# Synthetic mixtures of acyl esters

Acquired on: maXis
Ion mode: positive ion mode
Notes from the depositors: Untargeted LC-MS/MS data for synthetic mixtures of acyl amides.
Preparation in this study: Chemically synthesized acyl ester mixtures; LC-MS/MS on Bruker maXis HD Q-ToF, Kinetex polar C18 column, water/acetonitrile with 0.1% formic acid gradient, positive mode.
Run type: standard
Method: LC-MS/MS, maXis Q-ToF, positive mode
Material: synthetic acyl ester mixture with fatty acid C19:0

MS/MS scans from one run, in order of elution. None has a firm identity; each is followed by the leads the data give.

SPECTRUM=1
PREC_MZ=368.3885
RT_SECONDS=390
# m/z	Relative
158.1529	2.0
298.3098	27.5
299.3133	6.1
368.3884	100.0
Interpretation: Likely formula C24H49NO ([M+H]+, ion C24H50NO+). Likely class: Fatty Acyls.
Peak assignments: 158.1529 C9H20NO+; 298.3098 C19H40NO+ (C5H10 lost); 368.3884 C24H50NO+ precursor
Possible structures for C24H49NO [M+H]+ (probability): amylamine-C19:0, CCCCCCCCCCCCCCCCCCC(=O)NCCCCC 0.13; CCCCCCCCCCCCCCCCCCC(=O)NCCC(C)C (in silico) 0.04; CCCCCCCCCCCCCCCCCCC(=O)NCC(C)CC (in silico) 0.03; something else 0.80

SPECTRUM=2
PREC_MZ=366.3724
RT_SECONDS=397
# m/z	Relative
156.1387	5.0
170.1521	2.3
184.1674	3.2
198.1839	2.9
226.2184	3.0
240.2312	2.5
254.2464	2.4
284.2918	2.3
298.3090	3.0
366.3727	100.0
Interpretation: Likely formula C24H47NO ([M+H]+, ion C24H48NO+). Likely class: Fatty Acyls.
Peak assignments: 156.1387 C9H18NO+; 198.1839 C12H24NO+ (C12H24 lost); 240.2312 C15H30NO+ (C9H18 lost); 254.2464 C16H32NO+ (C8H16 lost); 298.3090 C19H40NO+ (C5H8 lost); 366.3727 C24H48NO+ precursor

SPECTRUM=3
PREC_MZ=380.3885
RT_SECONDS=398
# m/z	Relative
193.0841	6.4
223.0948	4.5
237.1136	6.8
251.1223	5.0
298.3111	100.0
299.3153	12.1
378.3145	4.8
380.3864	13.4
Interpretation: Tentative composition C25H50NO+.
Peak assignments: 298.3111 C19H40NO+ (C6H10 lost); 380.3864 C25H50NO+ precursor

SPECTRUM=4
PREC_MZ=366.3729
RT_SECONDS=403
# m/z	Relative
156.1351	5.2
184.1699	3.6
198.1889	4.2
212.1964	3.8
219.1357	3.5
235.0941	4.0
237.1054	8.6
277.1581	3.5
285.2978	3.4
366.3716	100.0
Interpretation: Tentative composition C24H48NO+. A better scan would help confirm this.

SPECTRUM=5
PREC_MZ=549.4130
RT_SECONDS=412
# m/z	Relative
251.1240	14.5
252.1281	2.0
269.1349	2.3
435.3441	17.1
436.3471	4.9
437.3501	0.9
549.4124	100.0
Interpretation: Tentative composition C31H58NaO6+. A better scan would help confirm this.
Peak assignments: 251.1240 C12H20NaO4+; 269.1349 C12H22NaO5+; 549.4124 C31H58NaO6+ precursor
Possible structures for C31H58O6 [M+Na]+ (probability): CCCCCCCCC(=O)OCC(CC)(COC(=O)CCCCCC)COC(=O)CCCCCCCC 0.18; something else 0.82

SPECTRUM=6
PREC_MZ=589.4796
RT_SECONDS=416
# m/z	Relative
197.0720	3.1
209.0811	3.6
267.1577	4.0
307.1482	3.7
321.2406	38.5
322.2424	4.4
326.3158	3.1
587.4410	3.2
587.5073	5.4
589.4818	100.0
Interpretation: Tentative composition C35H66NaO5+. A better scan would help confirm this.
Peak assignments: 267.1577 C15H23O4+; 589.4818 C35H66NaO5+ precursor

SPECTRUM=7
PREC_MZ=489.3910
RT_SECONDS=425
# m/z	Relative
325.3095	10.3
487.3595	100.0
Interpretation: The ion is C29H54NaO4+. Another ion of the same compound would help confirm this. Some main peaks are unassigned, so the spectrum may be mixed.

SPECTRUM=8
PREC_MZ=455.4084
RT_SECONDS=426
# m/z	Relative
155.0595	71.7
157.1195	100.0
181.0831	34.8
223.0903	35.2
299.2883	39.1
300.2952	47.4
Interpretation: Tentative composition C28H55O4+. A better scan would help confirm this. Some main peaks are unassigned, so the spectrum may be mixed.

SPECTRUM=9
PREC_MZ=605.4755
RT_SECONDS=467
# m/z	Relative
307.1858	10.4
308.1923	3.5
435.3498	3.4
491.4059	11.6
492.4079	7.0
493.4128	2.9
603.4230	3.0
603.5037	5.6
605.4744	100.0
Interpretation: Tentative composition C35H66NaO6+. A better scan would help confirm this.

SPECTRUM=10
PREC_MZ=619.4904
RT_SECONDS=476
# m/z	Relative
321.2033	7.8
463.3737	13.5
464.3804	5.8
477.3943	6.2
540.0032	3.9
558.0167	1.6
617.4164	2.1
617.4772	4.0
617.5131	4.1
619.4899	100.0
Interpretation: Tentative composition C36H68NaO6+. A better scan would help confirm this.
Peak assignments: 321.2033 C17H30NaO4+; 463.3737 C27H52NaO4+ (C9H16O2 lost); 477.3943 C30H53O4+ (C6H15NaO2 lost); 619.4899 C36H68NaO6+ precursor

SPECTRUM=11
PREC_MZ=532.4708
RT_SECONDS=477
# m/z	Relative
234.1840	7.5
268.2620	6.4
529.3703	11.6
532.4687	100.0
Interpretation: Likely formula C32H63NO3 ([M+Na]+, ion C32H63NNaO3+). Another ion of the same compound would help confirm this.
Peak assignments: 234.1840 C15H24NO+; 268.2620 C17H34NO+; 532.4687 C32H63NNaO3+ precursor

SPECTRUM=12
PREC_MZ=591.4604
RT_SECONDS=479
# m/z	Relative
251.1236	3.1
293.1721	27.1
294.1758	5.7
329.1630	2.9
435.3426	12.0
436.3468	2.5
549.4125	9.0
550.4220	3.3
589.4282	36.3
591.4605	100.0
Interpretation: Tentative composition C34H64NaO6+.
Peak assignments: 293.1721 C15H26NaO4+; 435.3426 C25H48NaO4+ (C9H16O2 lost); 549.4125 C31H58NaO6+ (C3H6 lost); 591.4605 C34H64NaO6+ precursor

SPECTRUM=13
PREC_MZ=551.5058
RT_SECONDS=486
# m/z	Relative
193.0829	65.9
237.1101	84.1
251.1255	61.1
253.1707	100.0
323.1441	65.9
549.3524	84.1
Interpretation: Tentative composition C36H63N4+.

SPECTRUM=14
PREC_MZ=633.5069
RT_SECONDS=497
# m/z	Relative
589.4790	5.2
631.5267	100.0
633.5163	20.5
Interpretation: Likely inorganic or metal-containing ion.

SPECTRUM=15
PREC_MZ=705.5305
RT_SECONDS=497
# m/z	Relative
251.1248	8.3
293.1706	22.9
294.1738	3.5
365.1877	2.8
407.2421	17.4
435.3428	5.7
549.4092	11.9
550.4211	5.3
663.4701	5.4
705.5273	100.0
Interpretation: Tentative composition C40H74NaO8+. A better scan would help confirm this.
Peak assignments: 251.1248 C12H20NaO4+; 293.1706 C15H26NaO4+; 435.3428 C25H48NaO4+; 549.4092 C31H58NaO6+ (C9H16O2 lost); 705.5273 C40H74NaO8+ precursor

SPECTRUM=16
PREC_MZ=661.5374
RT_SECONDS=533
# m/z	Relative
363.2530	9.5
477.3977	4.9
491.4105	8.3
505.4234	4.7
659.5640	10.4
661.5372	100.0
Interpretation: The ion is C39H74NaO6+. A better scan would help confirm this.
Peak assignments: 363.2530 C22H35O4+; 491.4105 C31H55O4+ (C8H19NaO2 lost); 661.5372 C39H74NaO6+ precursor

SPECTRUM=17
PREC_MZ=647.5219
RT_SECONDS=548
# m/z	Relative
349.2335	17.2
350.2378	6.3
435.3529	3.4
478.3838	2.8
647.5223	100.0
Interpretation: Tentative composition C38H72NaO6+.
Peak assignments: 349.2335 C19H34NaO4+; 647.5223 C38H72NaO6+ precursor

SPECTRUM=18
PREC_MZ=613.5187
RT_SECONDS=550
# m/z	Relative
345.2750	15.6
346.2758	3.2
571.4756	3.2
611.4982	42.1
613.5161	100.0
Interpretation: Tentative composition C38H70NaO4+. Another ion of the same compound would help confirm this.

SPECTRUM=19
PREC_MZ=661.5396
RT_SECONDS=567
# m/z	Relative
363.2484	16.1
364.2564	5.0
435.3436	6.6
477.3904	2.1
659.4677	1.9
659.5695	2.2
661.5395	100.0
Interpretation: Tentative composition C39H74NaO6+.
Peak assignments: 363.2484 C20H36NaO4+; 435.3436 C25H48NaO4+; 477.3904 C28H54NaO4+ (C11H20O2 lost); 661.5395 C39H74NaO6+ precursor

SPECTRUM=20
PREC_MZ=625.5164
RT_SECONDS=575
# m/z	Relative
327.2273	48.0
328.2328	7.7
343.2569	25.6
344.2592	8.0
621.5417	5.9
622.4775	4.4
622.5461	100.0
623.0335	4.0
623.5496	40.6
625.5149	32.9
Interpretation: Tentative composition C39H70NaO4+. Another ion of the same compound would help confirm this. Some main peaks are unassigned, so the spectrum may be mixed.

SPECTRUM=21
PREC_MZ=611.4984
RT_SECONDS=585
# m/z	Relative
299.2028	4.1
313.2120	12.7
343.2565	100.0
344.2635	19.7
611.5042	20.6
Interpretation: Tentative composition C38H68NaO4+. A better scan would help confirm this. Some main peaks are unassigned, so the spectrum may be mixed.

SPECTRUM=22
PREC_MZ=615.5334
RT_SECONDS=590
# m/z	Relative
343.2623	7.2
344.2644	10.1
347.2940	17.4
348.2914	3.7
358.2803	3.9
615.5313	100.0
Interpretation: The ion is C38H72NaO4+. Another ion of the same compound would help confirm this.

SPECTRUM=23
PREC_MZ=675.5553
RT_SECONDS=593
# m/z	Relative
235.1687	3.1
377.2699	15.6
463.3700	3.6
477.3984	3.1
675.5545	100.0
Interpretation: Tentative composition C40H76NaO6+. A better scan would help confirm this.

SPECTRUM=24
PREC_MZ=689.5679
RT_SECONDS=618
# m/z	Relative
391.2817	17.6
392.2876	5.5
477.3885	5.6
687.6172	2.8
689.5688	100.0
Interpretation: Tentative composition C41H78NaO6+.
Peak assignments: 391.2817 C22H40NaO4+; 477.3885 C28H54NaO4+; 689.5688 C41H78NaO6+ precursor

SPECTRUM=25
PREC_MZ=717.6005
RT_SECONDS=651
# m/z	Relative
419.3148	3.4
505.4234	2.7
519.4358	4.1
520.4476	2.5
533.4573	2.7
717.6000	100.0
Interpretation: Likely formula C43H82O6 ([M+Na]+, ion C43H82NaO6+). Likely class: Glycerolipids.
Peak assignments: 519.4358 C31H60NaO4+ (C12H22O2 lost); 533.4573 C34H61O4+ (C9H21NaO2 lost); 717.6000 C43H82NaO6+ precursor

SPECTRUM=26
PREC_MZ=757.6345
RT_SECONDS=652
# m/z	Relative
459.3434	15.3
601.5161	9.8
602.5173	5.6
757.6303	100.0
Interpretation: Tentative composition C46H86NaO6+.
Peak assignments: 459.3434 C27H48NaO4+; 757.6303 C46H86NaO6+ precursor

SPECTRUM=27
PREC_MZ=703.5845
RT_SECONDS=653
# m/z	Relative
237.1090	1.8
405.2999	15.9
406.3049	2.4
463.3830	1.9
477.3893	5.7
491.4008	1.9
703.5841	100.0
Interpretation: Tentative composition C42H80NaO6+. A better scan would help confirm this.

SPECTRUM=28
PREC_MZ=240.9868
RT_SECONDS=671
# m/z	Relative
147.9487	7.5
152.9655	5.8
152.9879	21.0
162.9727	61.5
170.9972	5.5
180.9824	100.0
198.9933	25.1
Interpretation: Likely inorganic or metal-containing ion.

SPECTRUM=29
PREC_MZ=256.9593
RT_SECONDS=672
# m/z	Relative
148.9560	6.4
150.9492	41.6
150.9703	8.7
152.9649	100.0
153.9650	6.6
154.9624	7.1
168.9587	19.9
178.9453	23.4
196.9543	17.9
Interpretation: Likely inorganic or metal-containing ion.

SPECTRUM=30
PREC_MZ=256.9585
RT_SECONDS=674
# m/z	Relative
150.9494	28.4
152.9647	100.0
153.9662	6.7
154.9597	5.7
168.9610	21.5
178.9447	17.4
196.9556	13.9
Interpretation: Likely inorganic or metal-containing ion.

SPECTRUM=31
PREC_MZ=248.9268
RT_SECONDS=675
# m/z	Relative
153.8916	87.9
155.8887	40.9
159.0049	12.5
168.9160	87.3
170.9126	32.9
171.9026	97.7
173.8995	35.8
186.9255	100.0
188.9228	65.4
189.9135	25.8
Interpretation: Likely inorganic or metal-containing ion.

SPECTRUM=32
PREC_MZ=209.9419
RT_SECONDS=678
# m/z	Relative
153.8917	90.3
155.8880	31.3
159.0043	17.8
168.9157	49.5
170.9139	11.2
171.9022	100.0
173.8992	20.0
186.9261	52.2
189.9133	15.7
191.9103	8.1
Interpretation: Likely inorganic or metal-containing ion.

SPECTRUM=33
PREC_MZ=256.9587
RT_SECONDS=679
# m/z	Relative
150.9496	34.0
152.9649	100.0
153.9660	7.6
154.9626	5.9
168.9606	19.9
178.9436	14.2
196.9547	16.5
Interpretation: Likely inorganic or metal-containing ion.

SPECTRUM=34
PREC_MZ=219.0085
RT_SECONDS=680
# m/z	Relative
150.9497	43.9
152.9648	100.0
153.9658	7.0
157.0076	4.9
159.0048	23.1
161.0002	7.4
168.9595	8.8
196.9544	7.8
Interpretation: Likely inorganic or metal-containing ion.
